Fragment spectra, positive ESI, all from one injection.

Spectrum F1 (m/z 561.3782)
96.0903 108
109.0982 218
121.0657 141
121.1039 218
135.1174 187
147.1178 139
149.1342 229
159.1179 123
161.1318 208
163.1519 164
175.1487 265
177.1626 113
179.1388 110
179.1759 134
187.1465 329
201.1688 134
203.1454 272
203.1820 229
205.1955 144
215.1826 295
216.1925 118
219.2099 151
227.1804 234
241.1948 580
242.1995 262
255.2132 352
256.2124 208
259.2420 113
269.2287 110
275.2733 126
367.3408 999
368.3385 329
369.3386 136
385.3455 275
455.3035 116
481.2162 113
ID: Best ion formula, uncertain: C33H53O7+. It comes off at 3.9 min.

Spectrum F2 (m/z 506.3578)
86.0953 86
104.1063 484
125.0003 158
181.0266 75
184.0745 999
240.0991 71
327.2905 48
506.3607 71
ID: Tentatively the lipid LPC O-18:2 (C26H52NO6P, [M+H]+). Confidence 0.51. It comes off at 4.0 min.
Peaks:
- 506.3607 = C26H53NO6P+ precursor
- 327.2905 = C20H39O3+ loss of C6H14NO3P
- 240.0991 = C8H19NO5P+
- 181.0266 = C5H10O5P+
- 125.0003 = C2H6O4P+
- 104.1063 = C5H14NO+
- 86.0953 = C5H12N+

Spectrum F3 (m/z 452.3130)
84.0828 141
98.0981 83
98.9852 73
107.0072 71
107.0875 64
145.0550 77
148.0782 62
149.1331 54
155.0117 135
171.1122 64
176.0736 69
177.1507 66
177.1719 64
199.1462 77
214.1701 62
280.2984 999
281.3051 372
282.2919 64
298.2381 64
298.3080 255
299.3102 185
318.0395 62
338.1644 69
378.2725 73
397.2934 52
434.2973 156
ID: Best ion formula, uncertain: C22H47NO6P+. A better scan would help confirm this. Confidence 0.85. It comes off at 4.0 min.
Peaks:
- 298.2381 = C17H32NO3+ loss of C5H15O3P
- 280.2984 = C19H38N+ loss of C3H9O6P
- 149.1331 = C11H17+
- 98.9852 = H4O4P+
- 98.0981 = C6H12N+

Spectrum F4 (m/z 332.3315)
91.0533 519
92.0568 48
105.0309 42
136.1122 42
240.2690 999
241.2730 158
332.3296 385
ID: The ion is C23H42N+. A better scan would help confirm this. Confidence 0.97. It comes off at 4.1 min.
Peaks:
- 332.3296 = C23H42N+ precursor
- 240.2690 = C16H34N+ loss of C7H8
- 136.1122 = C9H14N+ loss of C14H28
- 91.0533 = C7H7+

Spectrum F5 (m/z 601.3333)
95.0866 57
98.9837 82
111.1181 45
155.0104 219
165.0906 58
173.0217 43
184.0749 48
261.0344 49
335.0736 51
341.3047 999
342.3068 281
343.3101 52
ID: Probably LPI 18:0, C27H53O12P, as [M+H]+. Confidence 0.75. It comes off at 4.1 min.
Peaks:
- 341.3047 = C21H41O3+
- 335.0736 = C9H20O11P+
- 173.0217 = C3H10O6P+
- 165.0906 = C10H13O2+
- 155.0104 = C3H8O5P+
- 111.1181 = C8H15+
- 98.9837 = H4O4P+
- 95.0866 = C7H11+

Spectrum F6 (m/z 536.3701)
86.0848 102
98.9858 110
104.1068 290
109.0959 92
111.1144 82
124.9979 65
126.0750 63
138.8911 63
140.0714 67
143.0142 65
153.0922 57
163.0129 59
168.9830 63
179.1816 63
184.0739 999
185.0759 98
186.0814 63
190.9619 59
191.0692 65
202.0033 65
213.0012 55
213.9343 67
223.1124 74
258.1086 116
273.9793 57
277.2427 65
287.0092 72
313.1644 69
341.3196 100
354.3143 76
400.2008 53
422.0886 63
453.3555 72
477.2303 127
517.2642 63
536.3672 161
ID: Likely formula C27H54NO7P ([M+H]+, ion C27H55NO7P+). Likely class: Glycerophospholipids. Confidence 0.95. It comes off at 4.2 min.
Peaks:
- 536.3672 = C27H55NO7P+ precursor
- 354.3143 = C25H40N+ loss of C2H15O7P
- 341.3196 = C25H41+ loss of C2H14NO7P
- 258.1086 = C8H21NO6P+
- 223.1124 = C16H15O+
- 191.0692 = C11H11O3+
- 184.0739 = C5H15NO4P+
- 153.0922 = C9H13O2+
- 140.0714 = C7H10NO2+
- 104.1068 = C5H14NO+
- 98.9858 = H4O4P+

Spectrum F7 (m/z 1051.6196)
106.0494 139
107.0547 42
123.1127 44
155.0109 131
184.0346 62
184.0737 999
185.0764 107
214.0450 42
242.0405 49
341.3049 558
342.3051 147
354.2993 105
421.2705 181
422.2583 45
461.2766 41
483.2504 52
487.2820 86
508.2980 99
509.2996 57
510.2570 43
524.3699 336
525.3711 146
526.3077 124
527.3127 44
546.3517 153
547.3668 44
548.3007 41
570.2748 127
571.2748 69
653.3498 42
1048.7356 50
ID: Tentatively the lipid LPS 18:0 (C24H48NO9P, [2M+H]+). Another ion of the same compound would help confirm this. Confidence 0.51. It comes off at 4.2 min.
Peaks:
- 354.2993 = C21H40NO3+
- 341.3049 = C21H41O3+
- 184.0737 = C5H15NO4P+
- 155.0109 = C3H8O5P+
- 106.0494 = C3H8NO3+

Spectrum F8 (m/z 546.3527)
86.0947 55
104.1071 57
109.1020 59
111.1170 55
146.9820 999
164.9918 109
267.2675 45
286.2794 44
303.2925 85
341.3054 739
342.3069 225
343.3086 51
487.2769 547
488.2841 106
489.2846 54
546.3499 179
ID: Probably LPC 18:0, C26H54NO7P, as [M+Na]+. Confidence 0.73. It comes off at 4.2 min.
Peaks:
- 546.3499 = C26H54NNaO7P+ precursor
- 487.2769 = C23H45NaO7P+ loss of C3H9N
- 341.3054 = C21H41O3+
- 303.2925 = C18H39O3+
- 267.2675 = C18H35O+
- 164.9918 = C2H7NaO5P+
- 146.9820 = C2H5NaO4P+
- 111.1170 = C8H15+
- 109.1020 = C8H13+
- 104.1071 = C5H14NO+

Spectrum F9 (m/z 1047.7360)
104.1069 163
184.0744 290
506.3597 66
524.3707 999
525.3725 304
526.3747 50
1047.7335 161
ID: The ion is C52H109N2O14P2+. Much of the strong signal is not assigned to this ion. It comes off at 4.3 min.

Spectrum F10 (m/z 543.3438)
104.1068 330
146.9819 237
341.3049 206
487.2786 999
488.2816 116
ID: Tentatively the lipid LPS 18:0 (C24H48NO9P, [M+NH4]+). Another ion of the same compound would help confirm this. Confidence 0.57. It comes off at 4.3 min.
Peaks:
- 487.2786 = C20H44N2O9P+ loss of C4H8
- 341.3049 = C21H41O3+
- 104.1068 = C5H14NO+

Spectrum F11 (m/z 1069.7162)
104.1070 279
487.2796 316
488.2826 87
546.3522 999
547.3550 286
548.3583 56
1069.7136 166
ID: The ion is C52H108N2NaO14P2+. Much of the strong signal is not assigned to this ion. It comes off at 4.3 min.

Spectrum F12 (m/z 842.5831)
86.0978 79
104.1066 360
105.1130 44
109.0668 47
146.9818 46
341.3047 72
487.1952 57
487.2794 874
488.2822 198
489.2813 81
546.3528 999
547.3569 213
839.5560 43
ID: Best ion formula, uncertain: C46H85NO10P+. A better scan would help confirm this. Confidence 0.77. It comes off at 4.4 min.
Peaks:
- 341.3047 = C21H41O3+
- 104.1066 = C5H14NO+
- 86.0978 = C5H12N+

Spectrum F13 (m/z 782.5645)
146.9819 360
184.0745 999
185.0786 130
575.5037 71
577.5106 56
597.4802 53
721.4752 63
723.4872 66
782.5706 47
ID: Best ion formula, uncertain: C44H81NO8P+. Confidence 0.70. It comes off at 4.4 min.
Peaks:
- 782.5706 = C44H81NO8P+ precursor
- 575.5037 = C37H67O4+

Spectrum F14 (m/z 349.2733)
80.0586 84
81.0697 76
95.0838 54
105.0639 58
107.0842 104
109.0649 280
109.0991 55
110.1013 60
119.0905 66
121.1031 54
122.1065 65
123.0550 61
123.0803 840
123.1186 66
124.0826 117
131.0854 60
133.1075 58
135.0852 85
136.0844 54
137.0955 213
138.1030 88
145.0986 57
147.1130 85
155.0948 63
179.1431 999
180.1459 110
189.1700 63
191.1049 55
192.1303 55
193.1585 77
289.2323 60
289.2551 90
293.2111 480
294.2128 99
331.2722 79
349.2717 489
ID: Likely formula C22H36O3 ([M+H]+, ion C22H37O3+). Confidence 0.80. It comes off at 4.5 min.
Peaks:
- 349.2717 = C22H37O3+ precursor
- 293.2111 = C18H29O3+ loss of C4H8
- 289.2551 = C20H33O+ loss of C2H4O2
- 193.1585 = C13H21O+ loss of C9H16O2
- 179.1431 = C12H19O+ loss of C10H18O2
- 137.0955 = C9H13O+
- 131.0854 = C10H11+
- 123.0803 = C8H11O+
- 109.0649 = C7H9O+
- 107.0842 = C8H11+
- 81.0697 = C6H9+
Structure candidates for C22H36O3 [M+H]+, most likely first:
- CCCC=Cc1oc(CCCCCCCCCCC(=O)O)c(C)c1C 30%
- none of these 70%

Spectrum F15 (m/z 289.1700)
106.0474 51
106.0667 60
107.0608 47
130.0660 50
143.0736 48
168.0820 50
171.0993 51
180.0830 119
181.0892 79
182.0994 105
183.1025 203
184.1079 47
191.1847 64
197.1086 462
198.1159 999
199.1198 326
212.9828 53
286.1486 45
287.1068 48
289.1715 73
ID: Tentatively DTPD, Cc1ccccc1Nc1ccc(Nc2ccccc2C)cc1 (C20H20N2, [M+H]+). Likely class: Benzene and substituted derivatives. Confidence 0.66. It comes off at 4.5 min.
Peaks:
- 289.1715 = C20H21N2+ precursor
- 197.1086 = C13H13N2+ loss of C7H8
- 168.0820 = C12H10N+ loss of C8H11N
- 130.0660 = C9H8N+ loss of C11H13N
- 107.0608 = C6H7N2+ loss of C14H14
- 106.0667 = C7H8N+ loss of C13H13N
Structure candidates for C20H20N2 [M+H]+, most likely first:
- DTPD, Cc1ccccc1Nc1ccc(Nc2ccccc2C)cc1 66%
- 1-N,4-N-bis(4-methylphenyl)benzene-1,4-diamine, Cc1ccc(Nc2ccc(Nc3ccc(C)cc3)cc2)cc1 8%
- 1-N,4-N-bis(3-methylphenyl)benzene-1,4-diamine, Cc1cccc(Nc2ccc(Nc3cccc(C)c3)cc2)c1 3%
- none of these 23%

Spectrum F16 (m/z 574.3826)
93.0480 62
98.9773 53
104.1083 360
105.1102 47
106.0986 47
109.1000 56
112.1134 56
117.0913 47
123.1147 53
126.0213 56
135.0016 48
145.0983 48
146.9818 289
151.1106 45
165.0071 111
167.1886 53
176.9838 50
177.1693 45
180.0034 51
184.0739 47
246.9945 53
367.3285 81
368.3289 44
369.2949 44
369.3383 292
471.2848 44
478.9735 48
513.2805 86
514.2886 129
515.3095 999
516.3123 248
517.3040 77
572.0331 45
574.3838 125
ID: Likely formula C28H58NO7P ([M+Na]+, ion C28H58NNaO7P+). Confidence 0.90. It comes off at 4.6 min.
Peaks:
- 574.3838 = C28H58NNaO7P+ precursor
- 515.3095 = C25H49NaO7P+ loss of C3H9N
- 471.2848 = C23H45NaO6P+ loss of C5H13NO
- 369.3383 = C23H45O3+
- 180.0034 = C2H8NNaO5P+
- 146.9818 = C2H5NaO4P+
- 117.0913 = C6H13O2+
- 112.1134 = C7H14N+
- 104.1083 = C5H14NO+

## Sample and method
Source: Mus musculus
Acquired on: impact
Run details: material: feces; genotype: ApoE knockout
Title: ApoE-Knockout Mice Hypoxia Antibiotics
MassIVE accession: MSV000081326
